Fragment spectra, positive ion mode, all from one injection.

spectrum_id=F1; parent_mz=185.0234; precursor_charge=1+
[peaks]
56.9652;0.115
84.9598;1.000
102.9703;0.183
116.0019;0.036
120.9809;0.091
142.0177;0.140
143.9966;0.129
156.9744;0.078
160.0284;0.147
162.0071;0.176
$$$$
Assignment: Reads as calcium adduct ion (CaC5H9N2O3+). Retention time: 0.2 min.

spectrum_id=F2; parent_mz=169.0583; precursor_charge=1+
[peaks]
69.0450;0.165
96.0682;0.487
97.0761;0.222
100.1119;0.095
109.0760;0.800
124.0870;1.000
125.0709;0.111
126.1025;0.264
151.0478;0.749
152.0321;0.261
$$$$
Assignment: Ion formula C5H10N2NaO3+; adduct and structure open. Retention time: 0.3 min.

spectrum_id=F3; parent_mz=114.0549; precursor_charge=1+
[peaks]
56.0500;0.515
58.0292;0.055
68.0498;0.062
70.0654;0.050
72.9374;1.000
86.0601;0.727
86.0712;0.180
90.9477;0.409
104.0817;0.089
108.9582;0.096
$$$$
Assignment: Ion formula C5H8NO2+; adduct and structure open. Retention time: 0.5 min.

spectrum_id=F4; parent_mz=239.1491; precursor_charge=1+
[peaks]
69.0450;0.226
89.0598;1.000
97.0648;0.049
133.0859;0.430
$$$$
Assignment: [M+H]+ of C10H22O6; best candidate, uncertain: pentaethylene glycol, OCCOCCOCCOCCOCCO. Retention time: 0.8 min.
Ranked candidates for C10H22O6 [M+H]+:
- pentaethylene glycol, OCCOCCOCCOCCOCCO (67%)
- not listed (33%)
Annotated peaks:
- 89.0598: C4H9O2+
- 97.0648: C6H9O+
- 133.0859: C6H13O3+

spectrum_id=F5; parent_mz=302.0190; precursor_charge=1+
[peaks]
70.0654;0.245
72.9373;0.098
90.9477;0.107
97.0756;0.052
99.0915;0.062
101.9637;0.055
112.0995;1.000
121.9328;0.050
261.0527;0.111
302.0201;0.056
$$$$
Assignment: Fragments with one fitting formula: 99.0915 C5H11N2+, 97.0756 C5H9N2+, 70.0654 C4H8N+. Retention time: 1.0 min.

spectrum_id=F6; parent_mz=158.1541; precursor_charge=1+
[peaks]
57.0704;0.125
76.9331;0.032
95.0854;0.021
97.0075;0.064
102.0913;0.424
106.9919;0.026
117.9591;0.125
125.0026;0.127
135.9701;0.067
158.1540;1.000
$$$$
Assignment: Tentative composition C9H20NO+. This spectrum alone may not be enough to confirm it. Retention time: 2.2 min.
Annotated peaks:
- 57.0704: C4H9+
- 95.0854: C7H11+ (loss of C2H9NO)
- 102.0913: C5H12NO+ (loss of C4H8)
- 158.1540: C9H20NO+ (precursor)

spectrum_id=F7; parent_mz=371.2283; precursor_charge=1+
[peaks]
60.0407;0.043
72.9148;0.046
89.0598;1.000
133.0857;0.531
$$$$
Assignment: Tentative composition C16H35O9+. Another ion of the same compound would help confirm this. Retention time: 2.4 min.
Annotated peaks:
- 89.0598: C4H9O2+
- 133.0857: C6H13O3+

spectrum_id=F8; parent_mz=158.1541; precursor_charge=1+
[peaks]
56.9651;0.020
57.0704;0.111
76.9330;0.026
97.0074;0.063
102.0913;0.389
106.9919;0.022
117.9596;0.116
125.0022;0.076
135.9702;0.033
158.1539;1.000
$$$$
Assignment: Likely formula C9H19NO ([M+H]+, ion C9H20NO+). This scan alone may not settle the call. Retention time: 2.7 min.
Annotated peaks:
- 57.0704: C4H9+
- 102.0913: C5H12NO+ (loss of C4H8)
- 158.1539: C9H20NO+ (precursor)

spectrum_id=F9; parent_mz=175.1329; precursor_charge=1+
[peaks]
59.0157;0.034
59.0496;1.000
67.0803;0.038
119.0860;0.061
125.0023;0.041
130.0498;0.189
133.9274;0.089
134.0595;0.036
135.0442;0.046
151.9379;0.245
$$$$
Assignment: Likely formula C9H18O3 ([M+H]+, ion C9H19O3+). This scan alone may not settle the call. Retention time: 2.9 min.
Ranked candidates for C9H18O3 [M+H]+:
- 2,4,6-Triethyl-1,3,5-trioxane, CCC1OC(CC)OC(CC)O1 (44%)
- not listed (56%)
Annotated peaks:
- 59.0496: C3H7O+

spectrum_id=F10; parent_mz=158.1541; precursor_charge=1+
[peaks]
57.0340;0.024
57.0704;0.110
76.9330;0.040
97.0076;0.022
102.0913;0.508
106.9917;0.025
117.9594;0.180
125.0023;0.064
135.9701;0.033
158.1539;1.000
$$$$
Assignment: Likely formula C9H19NO ([M+H]+, ion C9H20NO+). Retention time: 3.2 min.
Annotated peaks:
- 57.0340: C3H5O+
- 57.0704: C4H9+
- 102.0913: C5H12NO+ (loss of C4H8)
- 158.1539: C9H20NO+ (precursor)

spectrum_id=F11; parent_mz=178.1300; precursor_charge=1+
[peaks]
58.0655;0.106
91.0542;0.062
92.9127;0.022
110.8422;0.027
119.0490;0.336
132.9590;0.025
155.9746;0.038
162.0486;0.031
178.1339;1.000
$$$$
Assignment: Fragments with one fitting formula: 58.0655 C3H8N+. Retention time: 3.3 min.

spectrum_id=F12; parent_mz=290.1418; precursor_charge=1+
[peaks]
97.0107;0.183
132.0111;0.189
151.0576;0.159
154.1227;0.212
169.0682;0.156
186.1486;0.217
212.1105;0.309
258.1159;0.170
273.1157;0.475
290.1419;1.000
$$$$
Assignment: Likely formula C13H23NO4S ([M+H]+, ion C13H24NO4S+). Class: Carboxylic acids and derivatives. Retention time: 3.4 min.
Ranked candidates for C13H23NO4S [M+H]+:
- COC(=O)CCCCCCCC1NC(C(=O)O)CS1 (in silico) (21%)
- not listed (79%)
Annotated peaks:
- 97.0107: C5H5S+
- 132.0111: C4H6NO2S+
- 151.0576: C9H11S+
- 154.1227: C9H16NO+
- 169.0682: C9H13OS+
- 186.1486: C10H20NO2+
- 212.1105: C11H18NOS+ (loss of C2H6O3)
- 258.1159: C12H20NO3S+ (loss of CH4O)
- 273.1157: C13H21O4S+ (loss of NH3)
- 290.1419: C13H24NO4S+ (precursor)

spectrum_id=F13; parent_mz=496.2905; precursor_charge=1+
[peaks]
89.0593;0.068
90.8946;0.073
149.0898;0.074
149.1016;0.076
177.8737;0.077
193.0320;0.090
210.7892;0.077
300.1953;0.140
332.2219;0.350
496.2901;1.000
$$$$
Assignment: Tentative composition C26H42NO8+. Retention time: 3.6 min.

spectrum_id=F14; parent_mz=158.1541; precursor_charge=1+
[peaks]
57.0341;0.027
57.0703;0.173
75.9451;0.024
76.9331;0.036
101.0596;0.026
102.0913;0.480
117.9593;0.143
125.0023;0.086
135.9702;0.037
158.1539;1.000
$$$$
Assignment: Likely formula C9H19NO ([M+H]+, ion C9H20NO+). This scan alone may not settle the call. Retention time: 3.7 min.
Annotated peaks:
- 57.0341: C3H5O+
- 57.0703: C4H9+
- 102.0913: C5H12NO+ (loss of C4H8)
- 158.1539: C9H20NO+ (precursor)

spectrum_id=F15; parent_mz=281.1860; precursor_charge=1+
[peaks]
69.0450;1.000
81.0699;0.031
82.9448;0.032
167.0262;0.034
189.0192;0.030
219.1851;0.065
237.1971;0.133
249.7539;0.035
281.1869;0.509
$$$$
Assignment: Likely formula C15H24N2O3 ([M+H]+, ion C15H25N2O3+). Retention time: 4.0 min.
Annotated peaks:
- 69.0450: C3H5N2+
- 219.1851: C14H23N2+ (loss of CH2O3)
- 237.1971: C14H25N2O+ (loss of CO2)
- 281.1869: C15H25N2O3+ (precursor)

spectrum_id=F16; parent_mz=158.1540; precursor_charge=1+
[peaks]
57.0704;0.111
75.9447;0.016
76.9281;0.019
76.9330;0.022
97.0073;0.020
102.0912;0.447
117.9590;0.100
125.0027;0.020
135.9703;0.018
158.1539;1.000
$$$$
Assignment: Likely formula C9H19NO ([M+H]+, ion C9H20NO+). This scan alone may not settle the call. Retention time: 4.2 min.
Annotated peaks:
- 57.0704: C4H9+
- 102.0912: C5H12NO+ (loss of C4H8)
- 158.1539: C9H20NO+ (precursor)

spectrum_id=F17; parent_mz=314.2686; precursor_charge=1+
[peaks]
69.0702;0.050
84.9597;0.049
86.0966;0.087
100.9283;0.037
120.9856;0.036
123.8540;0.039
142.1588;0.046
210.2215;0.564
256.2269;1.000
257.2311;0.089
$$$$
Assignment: Tentative composition C18H36NO3+. Class: Carboxylic acids and derivatives. Retention time: 4.6 min.
Annotated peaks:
- 69.0702: C5H9+
- 86.0966: C5H12N+
- 142.1588: C9H20N+
- 210.2215: C14H28N+
- 256.2269: C15H30NO2+ (loss of C3H6O)

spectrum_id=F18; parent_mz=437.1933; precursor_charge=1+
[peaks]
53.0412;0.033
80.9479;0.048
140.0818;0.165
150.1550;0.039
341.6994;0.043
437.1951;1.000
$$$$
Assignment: Tentative composition C24H30NaO6+. This scan alone may not settle the call. Retention time: 5.2 min.

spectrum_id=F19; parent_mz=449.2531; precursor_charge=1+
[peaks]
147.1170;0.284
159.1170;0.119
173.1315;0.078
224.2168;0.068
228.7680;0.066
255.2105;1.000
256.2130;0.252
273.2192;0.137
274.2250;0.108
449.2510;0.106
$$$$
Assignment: Fragments with one fitting formula: 159.1170 C12H15+, 147.1170 C11H15+. Retention time: 5.4 min.

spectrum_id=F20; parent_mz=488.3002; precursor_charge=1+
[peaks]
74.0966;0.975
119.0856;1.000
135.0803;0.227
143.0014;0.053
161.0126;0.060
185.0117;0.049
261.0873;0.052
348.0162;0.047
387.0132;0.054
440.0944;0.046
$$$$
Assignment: Fragments with one fitting formula: 135.0803 C9H11O+, 119.0856 C9H11+, 74.0966 C4H12N+. Retention time: 5.6 min.

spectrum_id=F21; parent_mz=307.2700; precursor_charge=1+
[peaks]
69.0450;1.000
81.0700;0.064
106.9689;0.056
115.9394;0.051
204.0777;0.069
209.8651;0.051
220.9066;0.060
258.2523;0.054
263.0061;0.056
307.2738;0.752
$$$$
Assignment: Fragments with one fitting formula: 81.0700 C6H9+, 69.0450 C3H5N2+. Ranked ion formulas (unconfirmed): C14H35N4O3+ (score 0.10, explains 47%). Retention time: 5.9 min.

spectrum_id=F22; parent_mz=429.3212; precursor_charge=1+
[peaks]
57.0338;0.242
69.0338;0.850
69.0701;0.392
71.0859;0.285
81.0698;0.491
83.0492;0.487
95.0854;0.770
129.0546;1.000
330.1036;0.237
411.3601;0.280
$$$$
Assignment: Tentative composition C24H45O6+. Retention time: 6.2 min.
Annotated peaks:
- 57.0338: C3H5O+
- 69.0338: C4H5O+
- 69.0701: C5H9+
- 71.0859: C5H11+
- 81.0698: C6H9+
- 83.0492: C5H7O+
- 95.0854: C7H11+
- 129.0546: C6H9O3+

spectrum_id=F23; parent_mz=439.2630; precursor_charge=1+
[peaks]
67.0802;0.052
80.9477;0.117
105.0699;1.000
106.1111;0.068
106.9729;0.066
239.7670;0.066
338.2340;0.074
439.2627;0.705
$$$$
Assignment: Fragments with one fitting formula: 105.0699 C8H9+. Ranked ion formulas (unconfirmed): C31H35O2+ (score 0.11, explains 38%). Retention time: 6.2 min.

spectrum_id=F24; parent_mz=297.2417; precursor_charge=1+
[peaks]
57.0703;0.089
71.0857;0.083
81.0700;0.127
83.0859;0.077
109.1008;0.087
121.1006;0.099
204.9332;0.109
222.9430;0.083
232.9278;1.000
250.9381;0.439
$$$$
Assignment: Reads as inorganic or metal-containing ion. Retention time: 6.3 min.

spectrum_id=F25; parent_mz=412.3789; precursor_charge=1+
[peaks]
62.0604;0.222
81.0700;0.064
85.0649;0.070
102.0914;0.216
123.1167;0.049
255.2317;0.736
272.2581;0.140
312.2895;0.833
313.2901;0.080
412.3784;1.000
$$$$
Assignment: Likely formula C25H49NO3 ([M+H]+, ion C25H50NO3+). Class: Fatty Acyls. Retention time: 6.4 min.
Ranked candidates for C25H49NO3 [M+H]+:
- CCCCCCCCCCCCCC(=O)OCCN1C(C)(C)CC(O)CC1(C)C (in silico) (18%)
- not listed (82%)
Annotated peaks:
- 62.0604: C2H8NO+
- 81.0700: C6H9+
- 85.0649: C5H9O+
- 102.0914: C5H12NO+
- 123.1167: C9H15+
- 255.2317: C16H31O2+
- 272.2581: C16H34NO2+
- 312.2895: C19H38NO2+
- 412.3784: C25H50NO3+ (precursor)

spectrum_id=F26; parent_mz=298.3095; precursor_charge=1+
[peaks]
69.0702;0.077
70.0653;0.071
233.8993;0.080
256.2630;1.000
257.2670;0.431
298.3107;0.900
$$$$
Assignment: Tentative composition C19H40NO+. Retention time: 8.6 min.
Ranked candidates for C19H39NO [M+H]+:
- Palmitoylisopropylamide, CCCCCCCCCCCCCCCC(=O)NC(C)C (25%)
- not listed (75%)
Annotated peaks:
- 69.0702: C5H9+
- 70.0653: C4H8N+
- 256.2630: C16H34NO+ (loss of C3H6)
- 298.3107: C19H40NO+ (precursor)

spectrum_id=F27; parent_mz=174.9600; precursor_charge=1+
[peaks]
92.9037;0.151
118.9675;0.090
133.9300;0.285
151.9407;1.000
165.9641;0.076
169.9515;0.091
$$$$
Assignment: Reads as inorganic or metal-containing ion. Retention time: 9.7 min.

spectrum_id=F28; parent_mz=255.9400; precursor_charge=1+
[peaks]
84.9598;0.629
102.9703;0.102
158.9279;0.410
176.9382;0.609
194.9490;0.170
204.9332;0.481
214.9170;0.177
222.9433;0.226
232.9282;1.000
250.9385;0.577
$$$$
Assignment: Reads as inorganic or metal-containing ion. Retention time: 12.0 min.

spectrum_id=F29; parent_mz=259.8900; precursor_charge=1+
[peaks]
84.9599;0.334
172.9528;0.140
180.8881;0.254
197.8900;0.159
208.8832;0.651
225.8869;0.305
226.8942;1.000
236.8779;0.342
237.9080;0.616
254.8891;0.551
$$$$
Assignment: Reads as inorganic or metal-containing ion. Retention time: 12.1 min.

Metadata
Sample origin: Homo sapiens
Instrument: Q Exactive
Study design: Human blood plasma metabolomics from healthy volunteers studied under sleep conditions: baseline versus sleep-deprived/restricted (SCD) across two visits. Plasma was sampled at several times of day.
Sample metadata: material: blood plasma; extract: methanol-water (4:1); time: Visit1; method: C18 positive mode Q Exactive; sampling clock time: 17:20; clinical group: sleep deprivation
Dataset: ONR Primary - Human-Plasma
MassIVE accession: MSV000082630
